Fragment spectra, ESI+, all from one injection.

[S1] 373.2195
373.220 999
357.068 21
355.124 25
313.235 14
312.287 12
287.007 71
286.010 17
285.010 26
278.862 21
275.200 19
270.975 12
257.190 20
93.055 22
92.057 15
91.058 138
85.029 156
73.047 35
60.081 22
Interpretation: Small ions: 93.055 C3H9O3+, 85.029 C4H5O2+, 60.081 C3H10N+. tR 12.6 min.

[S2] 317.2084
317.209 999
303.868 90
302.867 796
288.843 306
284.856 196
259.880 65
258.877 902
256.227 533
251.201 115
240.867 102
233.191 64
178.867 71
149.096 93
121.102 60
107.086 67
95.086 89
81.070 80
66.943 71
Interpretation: Small ions: 121.102 C9H13+, 107.086 C8H11+, 95.086 C7H11+, 81.070 C6H9+. tR 12.6 min.

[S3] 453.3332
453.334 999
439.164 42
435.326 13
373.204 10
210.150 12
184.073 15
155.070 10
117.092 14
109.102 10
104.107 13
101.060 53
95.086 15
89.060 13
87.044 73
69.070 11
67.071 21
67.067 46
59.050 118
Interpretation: Formula candidates: C25H45N2O5+ (69% of fragment height). If right, neutral C25H44N2O5, [M+H]+. Under C25H45N2O5+: assigned ions: 210.150 C12H20NO2+, 155.070 C8H11O3+, 117.092 C6H13O2+, 109.102 C8H13+, 104.107 C5H14NO+, 101.060 C5H9O2+, 95.086 C7H11+, 87.044 C4H7O2+, 59.050 C3H7O+. tR 12.7 min.

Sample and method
Species: Bathymodiolus azoricus
MS platform: Q Exactive
Preparation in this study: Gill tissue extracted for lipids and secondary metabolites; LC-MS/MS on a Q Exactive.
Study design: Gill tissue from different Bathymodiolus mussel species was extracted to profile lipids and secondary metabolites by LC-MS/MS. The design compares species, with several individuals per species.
Material: gill tissue
Study: Bathymodiolus comp
